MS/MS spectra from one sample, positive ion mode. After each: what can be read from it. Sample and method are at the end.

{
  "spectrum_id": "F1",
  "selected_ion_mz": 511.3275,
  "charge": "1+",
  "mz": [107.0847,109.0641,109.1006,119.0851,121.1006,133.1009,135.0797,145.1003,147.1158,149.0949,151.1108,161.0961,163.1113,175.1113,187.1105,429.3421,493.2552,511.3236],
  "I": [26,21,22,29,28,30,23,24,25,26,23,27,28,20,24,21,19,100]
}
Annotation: C28H47O8+; most likely C28H46O8 as [M+H]+. No structure assigned. A better scan would help confirm this. Eluted at 565 s.
Chance of each structure for C28H46O8 [M+H]+: 0.16 Pladienolide F, CCC(O)C(C)C1OC1CC(C)(O)C=CC=C(C)C1OC(=O)CC(O)CCC(C)(O)C(O)C=CC1C | 0.07 Pladienolide G, CCC(O)C(C)(O)C1OC1CC(C)C=CC=C(C)C1OC(=O)CC(O)CCC(C)(O)C(O)C=CC1C | 0.77 something else
Annotated peaks: 107.0847 C8H11+ | 109.0641 C7H9O+ | 109.1006 C8H13+ | 119.0851 C9H11+ | 121.1006 C9H13+ | 133.1009 C10H13+ | 135.0797 C9H11O+ | 145.1003 C11H13+ | 147.1158 C11H15+ | 149.0949 C10H13O+ | 151.1108 C10H15O+ | 161.0961 C11H13O+ | 163.1113 C11H15O+ | 175.1113 C12H15O+ | 187.1105 C13H15O+ | 511.3236 C28H47O8+ precursor

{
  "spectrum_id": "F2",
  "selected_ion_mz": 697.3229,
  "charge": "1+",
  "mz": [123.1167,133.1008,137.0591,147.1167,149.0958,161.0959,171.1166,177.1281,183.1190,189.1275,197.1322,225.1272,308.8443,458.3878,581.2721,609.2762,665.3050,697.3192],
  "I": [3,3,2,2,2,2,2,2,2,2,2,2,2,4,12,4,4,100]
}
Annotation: Low-mass fragments fit 171.1166 C13H15+, 149.0958 C10H13O+, 147.1167 C11H15+, 133.1008 C10H13+, 123.1167 C9H15+. No formula scored well. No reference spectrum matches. Eluted at 644 s.

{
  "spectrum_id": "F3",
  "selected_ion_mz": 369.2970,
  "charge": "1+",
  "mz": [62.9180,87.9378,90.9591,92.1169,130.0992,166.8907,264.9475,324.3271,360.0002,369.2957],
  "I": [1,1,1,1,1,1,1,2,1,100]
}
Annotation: The ion is C20H42NaO4+. Another ion of the same compound would help confirm this. Eluted at 741 s.

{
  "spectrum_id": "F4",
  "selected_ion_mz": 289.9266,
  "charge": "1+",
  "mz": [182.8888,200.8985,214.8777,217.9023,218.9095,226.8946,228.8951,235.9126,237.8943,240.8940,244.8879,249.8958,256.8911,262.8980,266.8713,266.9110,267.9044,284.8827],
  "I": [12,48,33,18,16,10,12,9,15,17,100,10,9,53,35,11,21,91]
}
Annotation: Likely inorganic or metal-containing ion. Eluted at 846 s.

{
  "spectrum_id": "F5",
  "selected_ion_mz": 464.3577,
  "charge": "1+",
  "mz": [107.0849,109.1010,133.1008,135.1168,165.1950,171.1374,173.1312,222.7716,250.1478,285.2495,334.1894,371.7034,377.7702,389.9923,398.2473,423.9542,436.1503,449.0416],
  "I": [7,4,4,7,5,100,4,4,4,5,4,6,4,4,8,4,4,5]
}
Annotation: Tentatively Tetraethylene glycol di(2-ethylhexanoate), CCCCC(CC)C(=O)OCCOCCOCCOCCOC(=O)C(CC)CCCC or a related isomer (C24H46O7, [M+NH4]+). Eluted at 640 s.
Chance of each structure for C24H46O7 [M+NH4]+: 0.36 Tetraethylene glycol di(2-ethylhexanoate), CCCCC(CC)C(=O)OCCOCCOCCOCCOC(=O)C(CC)CCCC | 0.05 2-[2-[2-(2-octanoyloxyethoxy)ethoxy]ethoxy]ethyl octanoate, CCCCCCCC(=O)OCCOCCOCCOCCOC(=O)CCCCCCC | 0.05 CC(C)CCCCC(=O)OCCOCCOCCOCCOC(=O)CCCCC(C)C | 0.05 CCCCCCCC(=O)OCCOCCOCCOCCOC(=O)C(CC)CCCC | 0.49 something else
Annotated peaks: 107.0849 C8H11+ | 133.1008 C10H13+ | 135.1168 C10H15+ | 171.1374 C10H19O2+ | 173.1312 C13H17+

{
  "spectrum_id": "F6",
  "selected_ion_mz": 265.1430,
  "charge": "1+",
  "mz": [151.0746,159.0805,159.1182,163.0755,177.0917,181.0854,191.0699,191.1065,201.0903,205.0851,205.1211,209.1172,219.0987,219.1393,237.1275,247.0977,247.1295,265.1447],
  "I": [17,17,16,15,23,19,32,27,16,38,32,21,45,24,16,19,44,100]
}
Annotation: Losses from the precursor: C2H4O2 to 205.1211. No formula scored well. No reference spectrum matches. Eluted at 902 s.

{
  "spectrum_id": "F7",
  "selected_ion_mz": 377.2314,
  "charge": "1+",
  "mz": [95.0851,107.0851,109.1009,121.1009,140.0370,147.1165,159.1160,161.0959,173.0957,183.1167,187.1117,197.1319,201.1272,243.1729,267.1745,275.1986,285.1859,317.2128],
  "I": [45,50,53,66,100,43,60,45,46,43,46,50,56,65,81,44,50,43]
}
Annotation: C22H33O5+; most likely C22H32O5 as [M+H]+. No structure assigned. Eluted at 590 s.
Annotated peaks: 95.0851 C7H11+ | 107.0851 C8H11+ | 109.1009 C8H13+ | 121.1009 C9H13+ | 147.1165 C11H15+ | 159.1160 C12H15+ | 161.0959 C11H13O+ | 173.0957 C12H13O+ | 183.1167 C14H15+ | 187.1117 C13H15O+ | 197.1319 C15H17+ | 201.1272 C14H17O+ | 243.1729 C17H23O+ | 275.1986 C18H27O2+

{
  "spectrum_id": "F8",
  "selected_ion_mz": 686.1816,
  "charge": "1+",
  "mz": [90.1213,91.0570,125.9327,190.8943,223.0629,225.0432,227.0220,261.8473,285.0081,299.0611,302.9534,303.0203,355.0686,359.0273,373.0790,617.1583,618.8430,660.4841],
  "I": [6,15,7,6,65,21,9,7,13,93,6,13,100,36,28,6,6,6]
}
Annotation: Likely siloxane background ion. Eluted at 751 s.

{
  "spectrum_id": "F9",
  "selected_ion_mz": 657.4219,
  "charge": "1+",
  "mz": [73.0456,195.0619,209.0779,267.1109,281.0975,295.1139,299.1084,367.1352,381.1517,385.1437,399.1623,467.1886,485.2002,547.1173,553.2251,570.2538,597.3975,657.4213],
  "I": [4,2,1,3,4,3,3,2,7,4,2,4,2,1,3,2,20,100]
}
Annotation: Losses from the precursor: C2H4O2 to 597.3975. No formula scored well. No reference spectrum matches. Eluted at 495 s.

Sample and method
Source given for the study: environmental samples
Instrument: LTQ Orbitrap Elite
This injection: setting: coastal pier, diel sampling; method: positive mode DDA LC-MS/MS, LTQ Orbitrap Elite; extract: PPL solid-phase extraction; material: seawater dissolved organic matter
Title: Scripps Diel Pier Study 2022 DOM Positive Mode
Keywords: DOM, Non-targeted LC-MS/MS, marine, diel
